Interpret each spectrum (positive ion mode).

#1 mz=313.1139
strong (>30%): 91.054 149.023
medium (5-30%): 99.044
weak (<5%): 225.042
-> By mass alone: 99.044 C5H7O2+, 91.054 C7H7+. Often a marker: 91.054 (benzyl or tropylium); isomers are possible. Eluted at 32 s.

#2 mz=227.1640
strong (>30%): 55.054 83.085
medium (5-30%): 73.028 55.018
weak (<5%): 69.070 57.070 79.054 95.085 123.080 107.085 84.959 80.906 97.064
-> Likely formula C13H22O3 ([M+H]+, ion C13H23O3+). Eluted at 33 s.
Assigned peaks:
- 55.018 C3H3O+ (C10H20O2 lost)
- 55.054 C4H7+ (C9H16O3 lost)
- 73.028 C3H5O2+ (C10H18O lost)
- 83.085 C6H11+ (C7H12O3 lost)

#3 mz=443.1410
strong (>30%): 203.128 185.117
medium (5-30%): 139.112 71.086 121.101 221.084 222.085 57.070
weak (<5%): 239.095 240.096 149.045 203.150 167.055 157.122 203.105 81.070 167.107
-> By mass alone: 139.112 C9H15O+, 121.101 C9H13+, 71.086 C5H11+, 57.070 C4H9+. Eluted at 33 s.

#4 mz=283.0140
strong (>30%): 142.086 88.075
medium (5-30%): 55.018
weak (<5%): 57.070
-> Tentative formulas, best first: C7H15Cl2N2NaO2P+ (score 0.08, explains 96%). By mass alone: 55.018 C3H3O+. Eluted at 34 s.

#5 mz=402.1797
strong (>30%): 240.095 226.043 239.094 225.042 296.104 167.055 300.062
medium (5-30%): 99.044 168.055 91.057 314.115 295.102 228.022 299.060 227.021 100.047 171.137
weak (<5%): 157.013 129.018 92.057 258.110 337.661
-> By mass alone: 168.055 C10H6N3+, 99.044 C5H7O2+. Eluted at 36 s.

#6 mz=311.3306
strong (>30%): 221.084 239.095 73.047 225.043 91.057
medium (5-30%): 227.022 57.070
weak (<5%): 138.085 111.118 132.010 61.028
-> Likely siloxane background ion. Eluted at 38 s.

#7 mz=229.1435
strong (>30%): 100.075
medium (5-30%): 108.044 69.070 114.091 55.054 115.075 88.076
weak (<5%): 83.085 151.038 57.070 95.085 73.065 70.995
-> Best ion formula, uncertain: C12H21O4+. Another ion of the same compound would help confirm this. Much of the strong signal is not assigned to this ion. Eluted at 38 s.

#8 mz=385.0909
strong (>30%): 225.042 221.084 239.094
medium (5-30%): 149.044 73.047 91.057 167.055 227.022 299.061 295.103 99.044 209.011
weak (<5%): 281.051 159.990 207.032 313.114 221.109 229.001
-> Likely siloxane background ion. Eluted at 39 s.

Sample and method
Organism: Homo sapiens
Instrument: Orbitrap Eclipse
Study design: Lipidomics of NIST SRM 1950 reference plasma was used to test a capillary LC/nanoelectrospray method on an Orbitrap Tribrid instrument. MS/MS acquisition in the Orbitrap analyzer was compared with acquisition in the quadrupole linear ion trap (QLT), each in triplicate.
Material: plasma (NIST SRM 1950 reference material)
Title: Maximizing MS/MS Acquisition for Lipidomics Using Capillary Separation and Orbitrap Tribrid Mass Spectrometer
